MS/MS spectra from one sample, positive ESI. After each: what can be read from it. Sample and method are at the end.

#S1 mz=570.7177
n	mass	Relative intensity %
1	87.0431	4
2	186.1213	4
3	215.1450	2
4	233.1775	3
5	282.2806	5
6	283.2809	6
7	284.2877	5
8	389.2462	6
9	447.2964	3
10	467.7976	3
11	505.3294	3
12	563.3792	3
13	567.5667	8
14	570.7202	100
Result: Small ions: 87.0431 C4H7O2+. No confident formula. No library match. RT = 536 s

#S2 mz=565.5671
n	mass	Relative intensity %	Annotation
1	81.0303	4
2	117.0897	6
3	186.1231	3
4	244.1646	3
5	281.2954	9	C18H37N2+
6	282.2785	58	C18H36NO+
7	283.2807	12
8	299.3055	12	C18H39N2O+
9	300.3068	5
10	309.3266	14	C20H41N2+
11	310.3109	53	C20H40NO+
12	311.3145	10
13	327.3370	13	C20H43N2O+
14	565.5671	100	precursor
Result: Likely N-[2-(hexadecanoylamino)ethyl]octadecanamide, CCCCCCCCCCCCCCCCCC(=O)NCCNC(=O)CCCCCCCCCCCCCCC or a close isomer (C36H72N2O2, [M+H]+). (p = 0.71). RT = 537 s.
Candidates for C36H72N2O2 [M+H]+, with the chance of each: N-[2-(hexadecanoylamino)ethyl]octadecanamide, CCCCCCCCCCCCCCCCCC(=O)NCCNC(=O)CCCCCCCCCCCCCCC: 0.71; not listed: 0.29

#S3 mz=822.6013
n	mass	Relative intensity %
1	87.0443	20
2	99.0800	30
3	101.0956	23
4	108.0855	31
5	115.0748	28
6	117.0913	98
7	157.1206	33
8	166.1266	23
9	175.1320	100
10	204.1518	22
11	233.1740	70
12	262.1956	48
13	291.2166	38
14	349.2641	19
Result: Small ions: 117.0913 C6H13O2+, 87.0443 C4H7O2+. No confident formula. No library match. RT = 537 s

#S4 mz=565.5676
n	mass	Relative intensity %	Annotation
1	81.0309	4
2	186.1235	3
3	247.8314	3
4	281.2940	10	C18H37N2+
5	282.2788	52	C18H36NO+
6	283.2830	12
7	299.3068	15	C18H39N2O+
8	300.3096	3
9	309.3276	11	C20H41N2+
10	310.3109	62	C20H40NO+
11	311.3144	12
12	327.3360	12	C20H43N2O+
13	328.3412	5
14	565.5673	100	precursor
Result: Likely N-[2-(hexadecanoylamino)ethyl]octadecanamide, CCCCCCCCCCCCCCCCCC(=O)NCCNC(=O)CCCCCCCCCCCCCCC or a close isomer (C36H72N2O2, [M+H]+). (p = 0.72). RT = 538 s.
Candidates for C36H72N2O2 [M+H]+, with the chance of each: N-[2-(hexadecanoylamino)ethyl]octadecanamide, CCCCCCCCCCCCCCCCCC(=O)NCCNC(=O)CCCCCCCCCCCCCCC: 0.72; not listed: 0.28

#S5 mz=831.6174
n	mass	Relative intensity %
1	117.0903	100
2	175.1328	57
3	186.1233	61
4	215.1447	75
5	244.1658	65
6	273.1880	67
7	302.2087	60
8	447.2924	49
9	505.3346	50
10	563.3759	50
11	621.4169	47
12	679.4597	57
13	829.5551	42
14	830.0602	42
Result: No confident formula. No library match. RT = 538 s

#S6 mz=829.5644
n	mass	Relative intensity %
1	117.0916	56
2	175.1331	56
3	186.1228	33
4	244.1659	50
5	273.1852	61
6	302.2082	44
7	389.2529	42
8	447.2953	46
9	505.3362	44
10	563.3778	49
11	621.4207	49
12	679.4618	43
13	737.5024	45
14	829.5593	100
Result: Small ions: 117.0916 C6H13O2+. No confident formula. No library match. RT = 539 s

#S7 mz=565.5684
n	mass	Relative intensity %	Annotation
1	281.2949	11	C18H37N2+
2	282.2796	72	C18H36NO+
3	283.2829	17
4	299.3064	15	C18H39N2O+
5	300.3089	4
6	309.3270	14	C20H41N2+
7	310.3109	73	C20H40NO+
8	311.3135	16
9	327.3364	15	C20H43N2O+
10	328.3423	4
11	565.5676	100	precursor
Result: Likely N-[2-(hexadecanoylamino)ethyl]octadecanamide, CCCCCCCCCCCCCCCCCC(=O)NCCNC(=O)CCCCCCCCCCCCCCC or a close isomer (C36H72N2O2, [M+H]+). Class: Fatty Acyls. (p = 0.73). RT = 540 s.
Candidates for C36H72N2O2 [M+H]+, with the chance of each: N-[2-(hexadecanoylamino)ethyl]octadecanamide, CCCCCCCCCCCCCCCCCC(=O)NCCNC(=O)CCCCCCCCCCCCCCC: 0.73; not listed: 0.27

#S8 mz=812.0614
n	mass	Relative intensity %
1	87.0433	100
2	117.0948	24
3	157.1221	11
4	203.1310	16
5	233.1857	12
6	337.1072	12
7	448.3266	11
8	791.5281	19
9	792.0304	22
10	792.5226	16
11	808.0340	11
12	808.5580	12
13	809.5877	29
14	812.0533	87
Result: Small ions: 87.0433 C4H7O2+. No confident formula. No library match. RT = 540 s

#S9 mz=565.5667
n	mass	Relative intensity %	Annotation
1	281.2941	11	C18H37N2+
2	282.2790	64	C18H36NO+
3	283.2833	12
4	299.3061	14	C18H39N2O+
5	300.3096	4
6	309.3263	12	C20H41N2+
7	310.3107	59	C20H40NO+
8	311.3137	12
9	327.3368	13	C20H43N2O+
10	328.3359	3
11	565.5671	100	precursor
Result: Likely N-[2-(hexadecanoylamino)ethyl]octadecanamide, CCCCCCCCCCCCCCCCCC(=O)NCCNC(=O)CCCCCCCCCCCCCCC or a close isomer (C36H72N2O2, [M+H]+). Class: Fatty Acyls. (p = 0.73). RT = 541 s.
Candidates for C36H72N2O2 [M+H]+, with the chance of each: N-[2-(hexadecanoylamino)ethyl]octadecanamide, CCCCCCCCCCCCCCCCCC(=O)NCCNC(=O)CCCCCCCCCCCCCCC: 0.73; not listed: 0.27

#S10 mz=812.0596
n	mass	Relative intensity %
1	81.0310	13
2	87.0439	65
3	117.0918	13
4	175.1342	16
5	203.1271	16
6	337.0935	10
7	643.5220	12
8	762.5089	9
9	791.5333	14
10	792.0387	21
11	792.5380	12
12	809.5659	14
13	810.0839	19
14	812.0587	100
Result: Small ions: 117.0918 C6H13O2+, 87.0439 C4H7O2+. No confident formula. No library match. RT = 541 s

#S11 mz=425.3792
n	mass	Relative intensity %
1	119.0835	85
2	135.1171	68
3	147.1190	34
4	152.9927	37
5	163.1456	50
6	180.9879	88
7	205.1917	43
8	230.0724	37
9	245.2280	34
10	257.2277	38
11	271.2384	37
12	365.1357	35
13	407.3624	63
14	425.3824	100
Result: Small ions: 135.1171 C10H15+. No confident formula. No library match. RT = 541 s

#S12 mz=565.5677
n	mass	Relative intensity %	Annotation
1	281.2943	9	C18H37N2+
2	282.2788	63	C18H36NO+
3	283.2817	11
4	299.3051	15	C18H39N2O+
5	300.3069	3
6	309.3257	11	C20H41N2+
7	310.3108	61	C20H40NO+
8	311.3128	15
9	327.3369	14	C20H43N2O+
10	328.3383	3
11	565.5677	100	precursor
Result: Likely N-[2-(hexadecanoylamino)ethyl]octadecanamide, CCCCCCCCCCCCCCCCCC(=O)NCCNC(=O)CCCCCCCCCCCCCCC or a close isomer (C36H72N2O2, [M+H]+). Class: Fatty Acyls. (p = 0.73). RT = 542 s.
Candidates for C36H72N2O2 [M+H]+, with the chance of each: N-[2-(hexadecanoylamino)ethyl]octadecanamide, CCCCCCCCCCCCCCCCCC(=O)NCCNC(=O)CCCCCCCCCCCCCCC: 0.73; not listed: 0.27

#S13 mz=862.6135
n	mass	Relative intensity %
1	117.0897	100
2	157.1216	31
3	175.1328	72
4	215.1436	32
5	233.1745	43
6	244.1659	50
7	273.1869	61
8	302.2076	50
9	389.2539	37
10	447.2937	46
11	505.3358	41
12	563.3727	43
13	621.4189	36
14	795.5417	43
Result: No confident formula. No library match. RT = 546 s

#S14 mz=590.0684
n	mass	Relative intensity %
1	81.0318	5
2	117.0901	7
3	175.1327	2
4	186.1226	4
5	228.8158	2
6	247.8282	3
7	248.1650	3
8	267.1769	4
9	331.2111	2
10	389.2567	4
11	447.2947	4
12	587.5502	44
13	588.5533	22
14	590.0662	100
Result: Likely inorganic or metal-containing ion. (p = 0.80). RT = 547 s

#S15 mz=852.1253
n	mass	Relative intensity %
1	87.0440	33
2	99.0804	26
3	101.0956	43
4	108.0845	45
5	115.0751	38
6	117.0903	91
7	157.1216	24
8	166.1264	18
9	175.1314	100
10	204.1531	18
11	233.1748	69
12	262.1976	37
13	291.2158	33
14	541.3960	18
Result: Small ions: 87.0440 C4H7O2+. No confident formula. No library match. RT = 547 s

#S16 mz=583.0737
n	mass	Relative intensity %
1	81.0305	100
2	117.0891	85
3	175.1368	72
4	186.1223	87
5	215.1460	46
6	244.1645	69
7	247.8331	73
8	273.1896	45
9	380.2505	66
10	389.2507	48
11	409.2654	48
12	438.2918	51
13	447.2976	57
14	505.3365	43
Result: No confident formula. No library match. RT = 548 s

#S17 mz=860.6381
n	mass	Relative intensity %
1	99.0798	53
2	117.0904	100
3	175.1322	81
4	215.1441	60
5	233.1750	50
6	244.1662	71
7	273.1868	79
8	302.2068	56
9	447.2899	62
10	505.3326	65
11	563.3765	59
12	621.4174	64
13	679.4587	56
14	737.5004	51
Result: No confident formula. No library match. RT = 548 s

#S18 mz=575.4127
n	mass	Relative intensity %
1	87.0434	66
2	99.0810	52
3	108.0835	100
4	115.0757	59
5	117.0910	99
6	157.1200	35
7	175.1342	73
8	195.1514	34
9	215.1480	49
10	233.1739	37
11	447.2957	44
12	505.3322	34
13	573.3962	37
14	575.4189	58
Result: Small ions: 115.0757 C6H11O2+, 99.0810 C6H11O+, 87.0434 C4H7O2+. No confident formula. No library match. RT = 548 s

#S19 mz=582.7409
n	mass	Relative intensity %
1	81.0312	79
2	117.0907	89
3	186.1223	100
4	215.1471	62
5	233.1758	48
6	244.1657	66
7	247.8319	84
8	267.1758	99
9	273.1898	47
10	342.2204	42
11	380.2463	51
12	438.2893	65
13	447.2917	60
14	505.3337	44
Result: No confident formula. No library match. RT = 549 s

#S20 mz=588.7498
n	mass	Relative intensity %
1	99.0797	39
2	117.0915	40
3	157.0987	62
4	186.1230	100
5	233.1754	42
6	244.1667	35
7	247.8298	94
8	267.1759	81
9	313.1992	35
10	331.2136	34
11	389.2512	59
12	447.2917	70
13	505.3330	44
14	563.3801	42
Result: Small ions: 117.0915 C6H13O2+. No confident formula. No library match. RT = 550 s

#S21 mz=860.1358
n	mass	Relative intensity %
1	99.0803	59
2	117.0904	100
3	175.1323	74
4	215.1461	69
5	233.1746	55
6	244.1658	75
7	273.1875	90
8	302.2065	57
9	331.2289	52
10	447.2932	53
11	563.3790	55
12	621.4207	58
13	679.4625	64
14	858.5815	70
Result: No confident formula. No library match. RT = 550 s

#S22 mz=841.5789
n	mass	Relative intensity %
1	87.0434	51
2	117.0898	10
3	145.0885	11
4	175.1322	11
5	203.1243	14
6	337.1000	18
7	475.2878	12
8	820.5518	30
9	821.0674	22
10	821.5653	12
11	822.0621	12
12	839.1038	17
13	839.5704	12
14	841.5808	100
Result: Small ions: 87.0434 C4H7O2+. No confident formula. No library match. RT = 550 s

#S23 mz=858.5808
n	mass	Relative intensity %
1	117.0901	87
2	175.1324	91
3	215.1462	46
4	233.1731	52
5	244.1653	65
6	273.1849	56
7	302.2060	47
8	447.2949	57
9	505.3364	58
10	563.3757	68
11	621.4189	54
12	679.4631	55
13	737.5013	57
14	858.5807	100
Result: No confident formula. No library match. RT = 551 s

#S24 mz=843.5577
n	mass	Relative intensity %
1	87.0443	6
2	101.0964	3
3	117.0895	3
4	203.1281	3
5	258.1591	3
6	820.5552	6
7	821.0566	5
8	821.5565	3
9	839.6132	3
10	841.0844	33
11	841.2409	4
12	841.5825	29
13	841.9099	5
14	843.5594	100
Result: Small ions: 101.0964 C6H13O+, 87.0443 C4H7O2+. No confident formula. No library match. RT = 551 s

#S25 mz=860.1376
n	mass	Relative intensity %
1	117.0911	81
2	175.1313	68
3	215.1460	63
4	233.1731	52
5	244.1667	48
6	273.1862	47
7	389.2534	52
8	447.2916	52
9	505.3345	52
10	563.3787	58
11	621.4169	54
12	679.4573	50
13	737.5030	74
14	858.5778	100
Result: Small ions: 117.0911 C6H13O2+. No confident formula. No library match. RT = 551 s

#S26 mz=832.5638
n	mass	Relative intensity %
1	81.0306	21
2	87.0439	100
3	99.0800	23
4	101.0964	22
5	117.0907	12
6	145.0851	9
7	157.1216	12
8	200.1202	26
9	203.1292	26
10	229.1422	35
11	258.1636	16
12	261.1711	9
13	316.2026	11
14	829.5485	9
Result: Small ions: 101.0964 C6H13O+, 87.0439 C4H7O2+. No confident formula. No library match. RT = 552 s

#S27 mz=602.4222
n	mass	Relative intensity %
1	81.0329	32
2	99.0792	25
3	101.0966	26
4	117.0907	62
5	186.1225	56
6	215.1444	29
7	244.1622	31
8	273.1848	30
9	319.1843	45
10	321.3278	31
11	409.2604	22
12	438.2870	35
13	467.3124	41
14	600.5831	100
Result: Small ions: 101.0966 C6H13O+. No confident formula. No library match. RT = 557 s

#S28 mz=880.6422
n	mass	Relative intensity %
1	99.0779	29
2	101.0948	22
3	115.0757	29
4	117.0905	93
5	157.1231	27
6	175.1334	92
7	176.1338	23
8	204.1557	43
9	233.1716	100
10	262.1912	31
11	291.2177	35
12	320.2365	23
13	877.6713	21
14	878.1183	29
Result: Small ions: 157.1231 C9H17O2+, 115.0757 C6H11O2+. No confident formula. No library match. RT = 557 s

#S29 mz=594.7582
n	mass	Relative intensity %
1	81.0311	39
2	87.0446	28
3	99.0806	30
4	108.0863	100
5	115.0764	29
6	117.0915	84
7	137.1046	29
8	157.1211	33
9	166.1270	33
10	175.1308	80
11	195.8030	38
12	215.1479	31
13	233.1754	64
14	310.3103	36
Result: Small ions: 117.0915 C6H13O2+, 99.0806 C6H11O+, 87.0446 C4H7O2+. No confident formula. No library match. RT = 559 s

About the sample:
Sample origin: Homo sapiens
Instrument: maXis
Material: feces
Data set: Danone fermentation study
Accession: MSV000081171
